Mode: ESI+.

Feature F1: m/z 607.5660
95.0854 31.5 <C7H11+>
97.1010 16.3 <C7H13+>
109.1012 24.0 <C8H13+>
111.1168 9.8 <C8H15+>
123.1169 15.4 <C9H15+>
137.1327 7.9 <C10H17+>
151.1483 3.3 <C11H19+>
249.2580 4.9 <C18H33+>
267.2685 15.4 <C18H35O+>
607.5662 100.0 <precursor>
-> The ion is C39H75O4+. Likely class: Glycerolipids. Eluted at 25.0 min.

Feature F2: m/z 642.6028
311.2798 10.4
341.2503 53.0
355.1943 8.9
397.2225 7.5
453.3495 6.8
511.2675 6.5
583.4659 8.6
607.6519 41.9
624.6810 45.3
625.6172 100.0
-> Tentative composition C39H80NO5+. Eluted at 25.1 min.

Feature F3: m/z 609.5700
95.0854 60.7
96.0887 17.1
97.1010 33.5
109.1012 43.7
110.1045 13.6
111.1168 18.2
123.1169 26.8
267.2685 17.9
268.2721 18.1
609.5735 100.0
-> Tentative composition C39H75O4+. What was isolated is the M+2 isotope of that ion. Eluted at 25.1 min.

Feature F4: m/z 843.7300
184.0765 100.0 <C12H10NO+>
825.7939 31.2
-> A weak lead: SM 44:1;O2, C49H99N2O6P, [M+H]+. This scan alone may not settle the call. Eluted at 25.2 min.

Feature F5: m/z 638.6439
266.2845 16.1 <C18H36N+>
283.2635 13.2 <C18H35O2+>
284.2951 31.8 <C18H38NO+>
302.3056 7.2 <C18H40NO2+>
311.2946 13.5 <C20H39O2+>
354.3735 16.1 <C23H48NO+>
602.6244 6.8 <C41H80NO+>
620.6342 100.0 <C41H82NO2+>
-> Likely the lipid Cer 41:0;O2 (C41H83NO3, [M+H]+). Eluted at 25.3 min.

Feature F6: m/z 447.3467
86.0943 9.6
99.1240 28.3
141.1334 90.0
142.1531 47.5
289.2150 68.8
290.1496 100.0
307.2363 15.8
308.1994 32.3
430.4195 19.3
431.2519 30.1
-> Tentative composition C28H47O4+. Eluted at 25.3 min.

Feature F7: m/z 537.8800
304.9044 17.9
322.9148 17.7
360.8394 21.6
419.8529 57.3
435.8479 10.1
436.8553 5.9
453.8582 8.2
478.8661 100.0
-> Likely inorganic or metal-containing ion. Eluted at 25.3 min.

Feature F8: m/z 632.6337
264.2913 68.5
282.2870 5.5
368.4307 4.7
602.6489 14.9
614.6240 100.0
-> Likely inorganic or metal-containing ion. Eluted at 25.4 min.

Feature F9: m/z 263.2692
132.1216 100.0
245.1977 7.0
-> Tentative composition C14H35N2O2+. This scan alone may not settle the call. Much of the strong signal is not assigned to this ion. Eluted at 25.4 min.

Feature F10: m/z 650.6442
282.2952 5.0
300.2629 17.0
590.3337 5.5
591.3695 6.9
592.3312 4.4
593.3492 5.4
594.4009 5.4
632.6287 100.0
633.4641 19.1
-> Tentative composition C42H84NO3+. Eluted at 25.5 min.

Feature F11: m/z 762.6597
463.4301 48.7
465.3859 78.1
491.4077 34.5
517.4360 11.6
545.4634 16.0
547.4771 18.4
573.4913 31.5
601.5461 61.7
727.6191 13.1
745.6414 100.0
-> Tentative composition C47H88NO6+. Eluted at 25.5 min.

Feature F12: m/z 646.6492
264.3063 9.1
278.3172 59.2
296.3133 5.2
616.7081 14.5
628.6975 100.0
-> The ion is C43H84NO2+. This scan alone may not settle the call. Much of the strong signal is not assigned to this ion. Eluted at 25.6 min.

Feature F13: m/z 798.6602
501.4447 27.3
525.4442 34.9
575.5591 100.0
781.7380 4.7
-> The ion is C50H88NO6+. This scan alone may not settle the call. Eluted at 25.6 min.

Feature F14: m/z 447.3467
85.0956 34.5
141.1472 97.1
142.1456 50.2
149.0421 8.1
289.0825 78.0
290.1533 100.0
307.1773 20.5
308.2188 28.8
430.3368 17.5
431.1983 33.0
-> Tentative composition C28H47O4+. This scan alone may not settle the call. Much of the strong signal is not assigned to this ion. Eluted at 25.7 min.

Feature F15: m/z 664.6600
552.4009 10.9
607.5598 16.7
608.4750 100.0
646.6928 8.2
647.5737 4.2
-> Tentative composition C43H86NO3+. This scan alone may not settle the call. Much of the strong signal is not assigned to this ion. Eluted at 25.8 min.

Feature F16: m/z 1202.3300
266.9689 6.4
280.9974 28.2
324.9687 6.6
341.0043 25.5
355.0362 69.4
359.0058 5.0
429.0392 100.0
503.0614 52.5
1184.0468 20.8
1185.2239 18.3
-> Likely siloxane background ion. This scan alone may not settle the call. Eluted at 26.0 min.

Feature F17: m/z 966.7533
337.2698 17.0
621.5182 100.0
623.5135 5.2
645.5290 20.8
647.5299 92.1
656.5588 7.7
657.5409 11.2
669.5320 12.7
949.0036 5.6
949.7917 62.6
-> Tentative composition C63H100NO6+. This scan alone may not settle the call. Eluted at 26.0 min.

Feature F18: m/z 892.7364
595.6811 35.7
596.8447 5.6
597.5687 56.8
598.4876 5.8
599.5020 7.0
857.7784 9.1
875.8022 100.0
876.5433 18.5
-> Tentative composition C57H98NO6+. This scan alone may not settle the call. Much of the strong signal is not assigned to this ion. Eluted at 26.0 min.

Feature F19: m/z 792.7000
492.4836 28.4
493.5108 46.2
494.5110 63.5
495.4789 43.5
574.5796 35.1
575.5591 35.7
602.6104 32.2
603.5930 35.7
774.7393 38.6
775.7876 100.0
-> Tentative composition C49H92NO6+. What was isolated is the M+2 isotope of that ion. Eluted at 26.2 min.

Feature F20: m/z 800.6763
501.4238 16.8
520.5536 12.7
527.4424 32.6
577.5579 100.0
599.5635 40.1
600.5483 21.7 <C40H72O3+•>
781.7421 10.4
782.7284 10.0
783.7020 4.6
-> Tentative composition C50H90NO6+. Eluted at 26.2 min.

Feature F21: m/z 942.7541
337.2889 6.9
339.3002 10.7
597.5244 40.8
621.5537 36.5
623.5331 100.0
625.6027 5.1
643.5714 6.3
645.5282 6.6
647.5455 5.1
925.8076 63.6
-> Tentative composition C61H100NO6+. This scan alone may not settle the call. Eluted at 26.3 min.

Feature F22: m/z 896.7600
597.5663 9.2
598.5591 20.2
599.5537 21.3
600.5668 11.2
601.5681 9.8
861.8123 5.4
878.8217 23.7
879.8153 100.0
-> Tentative composition C57H100NO6+. What was isolated is the M+2 isotope of that ion. Eluted at 26.5 min.

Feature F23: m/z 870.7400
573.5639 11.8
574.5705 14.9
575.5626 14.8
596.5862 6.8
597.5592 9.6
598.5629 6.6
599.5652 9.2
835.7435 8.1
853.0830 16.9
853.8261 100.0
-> Tentative composition C55H98NO6+. What was isolated is the M+2 isotope of that ion. Eluted at 26.5 min.

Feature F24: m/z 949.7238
351.2299 6.2 <C22H32NaO2+>
599.5038 12.2
621.4861 15.9
645.4864 10.2
647.5036 8.4
667.4702 5.1
669.4856 20.4
670.4903 5.2
671.5016 5.9
949.7264 100.0 <precursor>
-> Likely formula C61H98O6 ([M+Na]+, ion C61H98NaO6+). Likely class: Glycerolipids. Eluted at 26.6 min.

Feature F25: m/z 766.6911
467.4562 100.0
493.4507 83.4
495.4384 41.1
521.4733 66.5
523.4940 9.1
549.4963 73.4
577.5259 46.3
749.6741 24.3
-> The ion is C47H92NO6+. This scan alone may not settle the call. Eluted at 26.6 min.

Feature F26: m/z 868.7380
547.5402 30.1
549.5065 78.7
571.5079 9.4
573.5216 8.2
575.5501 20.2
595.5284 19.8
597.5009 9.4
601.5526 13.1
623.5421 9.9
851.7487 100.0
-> Tentative composition C55H98NO6+. Eluted at 26.7 min.

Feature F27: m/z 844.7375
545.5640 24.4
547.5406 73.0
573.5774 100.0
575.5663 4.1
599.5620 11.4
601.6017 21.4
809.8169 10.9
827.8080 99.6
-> The ion is C53H98NO6+. This scan alone may not settle the call. Eluted at 26.7 min.

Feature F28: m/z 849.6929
95.0853 1.5 <C7H11+>
547.4727 14.4
567.4397 1.3
569.4545 17.3
571.4705 1.5
573.4878 2.4
595.4701 2.7
599.5038 7.6
621.4859 10.3 <C39H66NaO4+>
849.6939 100.0 <precursor>
-> Tentative composition C53H94NaO6+. Eluted at 26.8 min.

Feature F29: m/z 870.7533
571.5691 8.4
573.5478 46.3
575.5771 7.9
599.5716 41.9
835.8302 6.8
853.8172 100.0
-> The ion is C55H100NO6+. This scan alone may not settle the call. Much of the strong signal is not assigned to this ion. Eluted at 26.8 min.

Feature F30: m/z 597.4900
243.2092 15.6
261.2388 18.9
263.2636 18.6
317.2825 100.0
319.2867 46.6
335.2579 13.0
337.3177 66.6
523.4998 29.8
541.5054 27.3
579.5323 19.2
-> Tentative composition C39H65O4+. This scan alone may not settle the call. Eluted at 27.0 min.

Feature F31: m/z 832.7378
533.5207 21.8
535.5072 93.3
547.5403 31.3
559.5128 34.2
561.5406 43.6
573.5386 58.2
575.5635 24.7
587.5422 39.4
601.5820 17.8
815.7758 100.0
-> The ion is C52H98NO6+. This scan alone may not settle the call. Eluted at 27.1 min.

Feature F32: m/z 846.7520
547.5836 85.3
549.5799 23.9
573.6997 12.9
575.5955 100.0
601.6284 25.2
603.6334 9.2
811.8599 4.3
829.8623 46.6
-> Tentative composition C53H100NO6+. This scan alone may not settle the call. Eluted at 27.2 min.

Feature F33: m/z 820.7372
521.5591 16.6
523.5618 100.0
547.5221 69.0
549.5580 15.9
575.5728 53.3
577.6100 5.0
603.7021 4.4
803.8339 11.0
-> Tentative composition C51H98NO6+. This scan alone may not settle the call. Eluted at 27.3 min.

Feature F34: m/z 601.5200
95.0853 43.3 <C7H11+>
97.1010 11.9 <C7H13+>
109.1012 27.1 <C8H13+>
121.1012 22.6 <C9H13+>
123.1169 17.9 <C9H15+>
135.1169 20.6 <C10H15+>
149.1326 13.0 <C11H17+>
263.2373 18.8 <C18H31O+>
265.2531 13.5 <C18H33O+>
601.5181 100.0 <precursor>
-> Likely formula C39H70O5 ([M+H-H2O]+, ion C39H69O4+). Eluted at 27.4 min.

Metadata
Source: Homo sapiens
Acquired on: LTQ Velos ETD
Run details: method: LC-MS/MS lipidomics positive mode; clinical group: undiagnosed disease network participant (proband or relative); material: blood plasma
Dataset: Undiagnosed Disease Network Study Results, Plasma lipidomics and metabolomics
